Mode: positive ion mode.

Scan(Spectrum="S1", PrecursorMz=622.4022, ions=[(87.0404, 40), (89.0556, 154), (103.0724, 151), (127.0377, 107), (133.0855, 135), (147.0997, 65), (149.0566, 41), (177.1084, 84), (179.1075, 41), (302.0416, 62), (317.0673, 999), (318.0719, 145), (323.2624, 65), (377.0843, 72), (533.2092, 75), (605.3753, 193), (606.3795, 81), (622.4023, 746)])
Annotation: Ion formula probably C27H60NO14+. Retention time: 2.9 min.

Scan(Spectrum="S2", PrecursorMz=502.1725, ions=[(137.0561, 488), (201.0535, 460, "C12H9O3+"), (202.0532, 288), (207.0584, 265), (231.0543, 228), (235.0712, 209), (277.0858, 205, "C18H13O3+"), (291.0581, 237, "C10H13NO9+•"), (305.0819, 999), (306.0892, 246, "C22H12NO+"), (325.1017, 325), (326.1149, 283, "C22H16NO2+"), (337.1137, 971), (338.1175, 237), (355.1212, 716, "C23H17NO3+•"), (356.1239, 256), (357.1266, 246), (499.2184, 349)])
Annotation: Ion formula probably C25H28NO10+. Retention time: 2.9 min.

Scan(Spectrum="S3", PrecursorMz=633.1807, ions=[(129.0523, 36, "C4H10NaO3+"), (147.0642, 31, "C6H11O4+"), (153.0164, 80), (177.0524, 122, "C8H10NaO3+"), (303.0878, 250), (304.0907, 59), (331.0967, 56), (377.0523, 122), (395.0661, 77), (419.0617, 35, "C19H15O11+"), (476.1170, 487, "C19H24O14+•"), (477.1158, 71, "C26H21O9+"), (479.1277, 35, "C24H24NaO9+"), (503.0935, 37), (630.1727, 189), (630.6783, 115), (631.1762, 59), (633.1796, 999)])
Annotation: Likely COc1cc(C2CC(=O)c3c(O)cc(OC4OC(CO)C(O)C(O)C4OC4OC(C)C(O)C(O)C4O)cc3O2)ccc1O or a close isomer (C28H34O15, [M+Na]+). Retention time: 2.8 min.
Ranked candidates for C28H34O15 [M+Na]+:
- Hesperidin, COc1ccc(C2CC(=O)c3c(O)cc(OC4OC(COC5OC(C)C(O)C(O)C5O)C(O)C(O)C4O)cc3O2)cc1O: 0.30
- Neohesperidin, COc1ccc(C2CC(=O)c3c(O)cc(OC4OC(CO)C(O)C(O)C4OC4OC(C)C(O)C(O)C4O)cc3O2)cc1O: 0.09
- Clematin, COc1cc(C2CC(=O)c3c(O)cc(OC4OC(COC5OC(C)C(O)C(O)C5O)C(O)C(O)C4O)cc3O2)ccc1O: 0.07
- COc1cc(C2CC(=O)c3c(O)cc(OC4OC(CO)C(O)C(O)C4OC4OC(C)C(O)C(O)C4O)cc3O2)ccc1O: 0.05
- COc1ccc(C=CC(=O)c2c(O)cc(OC3OC(CO)C(O)C(O)C3OC3OC(C)C(O)C(O)C3O)cc2O)cc1O: 0.04
- other: 0.45

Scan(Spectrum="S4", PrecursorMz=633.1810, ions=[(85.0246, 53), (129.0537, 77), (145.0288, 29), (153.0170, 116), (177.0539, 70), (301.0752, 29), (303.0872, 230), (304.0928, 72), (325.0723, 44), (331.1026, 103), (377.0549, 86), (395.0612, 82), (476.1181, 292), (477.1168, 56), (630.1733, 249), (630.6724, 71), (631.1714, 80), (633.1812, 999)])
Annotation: The ion is C28H34NaO15+. Retention time: 2.7 min.

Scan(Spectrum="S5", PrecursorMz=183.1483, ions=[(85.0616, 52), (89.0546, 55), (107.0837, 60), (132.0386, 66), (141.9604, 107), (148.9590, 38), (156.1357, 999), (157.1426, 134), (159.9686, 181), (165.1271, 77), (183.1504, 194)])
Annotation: Losses from the precursor: HCN to 156.1357. No formula scored well. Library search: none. Retention time: 2.9 min.

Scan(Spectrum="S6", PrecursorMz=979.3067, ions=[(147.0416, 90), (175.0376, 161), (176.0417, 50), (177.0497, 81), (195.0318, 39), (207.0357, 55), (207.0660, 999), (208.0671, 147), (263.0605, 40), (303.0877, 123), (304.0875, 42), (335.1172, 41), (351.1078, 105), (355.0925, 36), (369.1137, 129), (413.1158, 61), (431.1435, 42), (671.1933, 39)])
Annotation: Ion formula probably C45H55O24+. A better scan would help confirm this. Retention time: 3.0 min.

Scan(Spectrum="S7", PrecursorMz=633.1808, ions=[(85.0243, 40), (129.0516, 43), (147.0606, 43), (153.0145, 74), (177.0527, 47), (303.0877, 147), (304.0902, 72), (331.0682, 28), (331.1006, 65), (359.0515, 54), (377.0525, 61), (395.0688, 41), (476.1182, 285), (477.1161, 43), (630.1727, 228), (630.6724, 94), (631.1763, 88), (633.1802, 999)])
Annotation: The ion is C28H34NaO15+. A better scan would help confirm this. Retention time: 2.7 min.

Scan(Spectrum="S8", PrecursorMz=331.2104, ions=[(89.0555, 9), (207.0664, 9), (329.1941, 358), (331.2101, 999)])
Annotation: The ion is C15H32NaO6+. This ion alone may not settle the call. Retention time: 3.0 min.

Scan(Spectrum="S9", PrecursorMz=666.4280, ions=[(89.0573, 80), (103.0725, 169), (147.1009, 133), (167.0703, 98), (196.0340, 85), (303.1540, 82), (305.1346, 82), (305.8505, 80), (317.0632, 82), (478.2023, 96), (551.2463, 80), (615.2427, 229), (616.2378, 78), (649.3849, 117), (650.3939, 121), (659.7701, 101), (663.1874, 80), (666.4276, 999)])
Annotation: Ion formula probably C29H64NO15+. A better scan would help confirm this. Retention time: 3.0 min.

Scan(Spectrum="S10", PrecursorMz=183.1487, ions=[(85.0941, 54), (95.0475, 103), (107.9494, 99), (109.0977, 72), (113.9627, 103), (156.1385, 999, "C9H18NO+"), (157.1307, 130), (159.9674, 90), (160.9781, 112), (183.1475, 868, "C10H19N2O+ (precursor)")])
Annotation: Likely formula C10H18N2O ([M+H]+, ion C10H19N2O+). A better scan would help confirm this. Retention time: 2.9 min.

Scan(Spectrum="S11", PrecursorMz=309.2284, ions=[(107.0801, 104), (115.0708, 115), (117.0901, 999, "C6H13O2+"), (118.0870, 49), (166.0762, 115), (167.1082, 97), (183.0906, 94), (193.1418, 185, "C9H21O4+"), (195.0160, 73), (215.0199, 63), (231.1609, 80), (232.0586, 73), (238.0843, 101), (267.0598, 94), (268.0228, 49), (293.1356, 66), (293.2347, 38), (309.2283, 351, "C15H33O6+ (precursor)")])
Annotation: Likely formula C15H32O6 ([M+H]+, ion C15H33O6+). A better scan would help confirm this. Retention time: 3.0 min.
Ranked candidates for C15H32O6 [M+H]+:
- PPG (5), CC(O)COC(C)COC(C)COC(C)COC(C)CO: 0.22
- CC(O)COC(C)COCC(C)OCC(C)OCC(C)O: 0.06
- OCCCOCCCOCCCOCCCOCCCO: 0.04
- other: 0.68

Scan(Spectrum="S12", PrecursorMz=683.1845, ions=[(97.0211, 21), (109.0294, 29), (127.0363, 125), (145.0473, 77), (166.0165, 22), (177.0549, 24), (187.0618, 37), (219.1730, 22), (319.0462, 169), (319.1251, 26), (344.0547, 23), (347.0410, 139), (362.0632, 75), (377.0887, 999, "C11H21O14+"), (378.0923, 280), (379.0906, 45), (680.4176, 27), (683.1801, 38, "C30H35O18+ (precursor)")])
Annotation: Likely formula C30H34O18 ([M+H]+, ion C30H35O18+). A better scan would help confirm this. Retention time: 3.0 min.

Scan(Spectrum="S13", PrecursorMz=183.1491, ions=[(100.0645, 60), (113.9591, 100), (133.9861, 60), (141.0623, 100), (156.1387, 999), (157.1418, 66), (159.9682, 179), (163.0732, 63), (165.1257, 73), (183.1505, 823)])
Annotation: Small ions: 156.1387 C9H18NO+. Ranked ion formulas (unconfirmed): C10H19N2O+, score 0.14. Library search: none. Retention time: 2.9 min.

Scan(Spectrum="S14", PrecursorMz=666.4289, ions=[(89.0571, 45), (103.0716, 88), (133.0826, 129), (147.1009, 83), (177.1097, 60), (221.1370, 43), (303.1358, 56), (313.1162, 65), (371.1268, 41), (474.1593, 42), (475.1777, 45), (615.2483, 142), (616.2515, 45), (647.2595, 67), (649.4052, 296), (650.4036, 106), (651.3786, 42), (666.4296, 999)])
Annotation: Ion formula probably C29H64NO15+. A better scan would help confirm this. Retention time: 3.0 min.

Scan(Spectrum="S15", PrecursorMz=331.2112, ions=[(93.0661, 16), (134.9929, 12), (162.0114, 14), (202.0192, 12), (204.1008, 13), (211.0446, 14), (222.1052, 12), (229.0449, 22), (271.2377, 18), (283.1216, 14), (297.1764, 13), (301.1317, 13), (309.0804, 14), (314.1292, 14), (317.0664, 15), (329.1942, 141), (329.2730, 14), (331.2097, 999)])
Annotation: Ion formula probably C15H32NaO6+. This ion alone may not settle the call. Retention time: 3.0 min.

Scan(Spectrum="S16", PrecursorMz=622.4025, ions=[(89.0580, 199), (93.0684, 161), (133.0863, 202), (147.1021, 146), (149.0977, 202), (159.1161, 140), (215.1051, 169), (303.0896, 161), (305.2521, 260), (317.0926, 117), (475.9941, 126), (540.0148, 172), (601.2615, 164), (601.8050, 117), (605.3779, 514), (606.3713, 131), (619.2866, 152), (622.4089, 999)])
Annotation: Small ions: 159.1161 C12H15+, 147.1021 C7H15O3+, 133.0863 C6H13O3+. Commonly read as 133.0863 (polyethylene glycol unit), though other structures fit. No formula scored well. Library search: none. Retention time: 2.8 min.

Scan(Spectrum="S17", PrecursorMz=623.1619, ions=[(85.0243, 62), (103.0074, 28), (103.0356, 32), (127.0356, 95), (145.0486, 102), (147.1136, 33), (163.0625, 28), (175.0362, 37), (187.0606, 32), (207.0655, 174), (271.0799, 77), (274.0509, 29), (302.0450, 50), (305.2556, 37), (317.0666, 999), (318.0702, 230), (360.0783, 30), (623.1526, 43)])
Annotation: The ion is C28H31O16+. A better scan would help confirm this. Retention time: 3.0 min.

Scan(Spectrum="S18", PrecursorMz=675.1544, ions=[(185.0409, 35, "C6H10NaO5+"), (329.0843, 203), (330.0882, 84), (332.0543, 38), (347.0800, 129), (349.1223, 81), (350.1306, 61), (353.0275, 119), (354.0353, 83), (368.0624, 73), (369.0536, 59), (421.0458, 65, "C11H17O17+"), (439.0666, 50), (440.0596, 36, "C18H16O13+•"), (615.1249, 49), (671.4003, 44), (672.3865, 115), (675.1550, 999, "C29H32NaO17+ (precursor)")])
Annotation: [M+Na]+ of C29H32O17; a weak lead is COc1cc(-c2oc3c(OC)c(O)cc(O)c3c(=O)c2OC2OC(COC(=O)CC(C)(O)CC(=O)O)C(O)C(O)C2O)ccc1O or something close to it. Retention time: 2.9 min.
Ranked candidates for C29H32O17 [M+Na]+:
- COc1cc(-c2oc3c(OC)c(O)cc(O)c3c(=O)c2OC2OC(COC(=O)CC(C)(O)CC(=O)O)C(O)C(O)C2O)ccc1O: 0.39
- COc1c(OC2OC(COC(=O)CC(C)(O)CC(=O)O)C(O)C(O)C2O)c(OC)c2oc(-c3ccc(O)c(O)c3)cc(=O)c2c1O (in silico): 0.04
- COc1cc(-c2oc3cc(O)c(OC)c(O)c3c(=O)c2OC2OC(COC(=O)CC(C)(O)CC(=O)O)C(O)C(O)C2O)ccc1O (in silico): 0.03
- other: 0.54

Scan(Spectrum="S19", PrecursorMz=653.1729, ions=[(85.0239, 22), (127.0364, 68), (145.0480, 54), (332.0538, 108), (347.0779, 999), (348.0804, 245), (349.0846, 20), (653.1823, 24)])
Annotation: The ion is C29H33O17+. A better scan would help confirm this. Retention time: 2.9 min.

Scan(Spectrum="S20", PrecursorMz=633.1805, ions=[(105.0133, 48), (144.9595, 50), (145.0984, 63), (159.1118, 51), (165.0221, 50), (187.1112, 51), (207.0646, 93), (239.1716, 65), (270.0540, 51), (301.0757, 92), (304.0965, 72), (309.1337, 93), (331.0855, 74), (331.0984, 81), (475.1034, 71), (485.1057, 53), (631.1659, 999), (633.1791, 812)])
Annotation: Ion formula probably C28H34NaO15+. Retention time: 2.8 min.

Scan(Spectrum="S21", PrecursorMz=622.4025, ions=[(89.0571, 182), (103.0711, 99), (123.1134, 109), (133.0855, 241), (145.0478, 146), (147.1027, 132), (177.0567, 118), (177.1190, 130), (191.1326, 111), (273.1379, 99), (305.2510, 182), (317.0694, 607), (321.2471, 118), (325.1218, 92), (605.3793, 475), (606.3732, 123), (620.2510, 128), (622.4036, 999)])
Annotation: No formula scored well. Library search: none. Retention time: 2.9 min.

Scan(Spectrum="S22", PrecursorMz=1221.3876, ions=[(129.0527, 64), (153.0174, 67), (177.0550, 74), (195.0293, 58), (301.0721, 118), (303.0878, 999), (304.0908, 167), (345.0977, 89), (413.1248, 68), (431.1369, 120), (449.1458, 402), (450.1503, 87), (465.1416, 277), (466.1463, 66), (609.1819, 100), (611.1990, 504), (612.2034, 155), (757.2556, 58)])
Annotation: The ion is C56H69O30+. Retention time: 2.8 min.

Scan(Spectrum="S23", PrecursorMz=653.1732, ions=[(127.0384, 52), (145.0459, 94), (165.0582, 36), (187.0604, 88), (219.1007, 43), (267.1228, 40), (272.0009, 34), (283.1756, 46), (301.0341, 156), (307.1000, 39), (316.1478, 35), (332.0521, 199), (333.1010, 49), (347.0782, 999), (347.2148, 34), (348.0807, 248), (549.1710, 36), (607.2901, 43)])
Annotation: The ion is C29H33O17+. Retention time: 2.9 min.

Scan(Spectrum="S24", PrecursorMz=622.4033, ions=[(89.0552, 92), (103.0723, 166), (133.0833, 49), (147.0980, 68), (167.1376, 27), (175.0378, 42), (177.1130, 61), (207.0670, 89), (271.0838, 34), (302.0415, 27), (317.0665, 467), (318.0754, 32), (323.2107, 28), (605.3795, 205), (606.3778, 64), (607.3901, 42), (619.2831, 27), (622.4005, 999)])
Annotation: Ion formula probably C27H60NO14+. A better scan would help confirm this. Retention time: 2.9 min.

Scan(Spectrum="S25", PrecursorMz=623.1620, ions=[(85.0238, 70), (85.0611, 30), (89.0555, 55), (103.0363, 29), (103.0711, 27), (127.0345, 49), (145.0459, 68), (145.0813, 32), (147.1010, 27), (169.1232, 33), (302.0416, 63), (303.0519, 34), (305.2457, 40), (317.0652, 999, "C16H13O7+"), (318.0711, 264), (605.3750, 67), (606.3654, 34), (623.1603, 58, "C28H31O16+ (precursor)")])
Annotation: [M+H]+ of C28H30O16; a weak lead is COc1cc(-c2oc3cc(O)cc(O)c3c(=O)c2OC2OC(COC(=O)CC(C)(O)CC(=O)O)C(O)C(O)C2O)ccc1O or something close to it. A better scan would help confirm this. Retention time: 2.9 min.

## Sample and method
Sample origin: Citrus sinensis
Acquired on: maXis 4G
This injection: material: leaf; extract: ethanol (100%)
Project: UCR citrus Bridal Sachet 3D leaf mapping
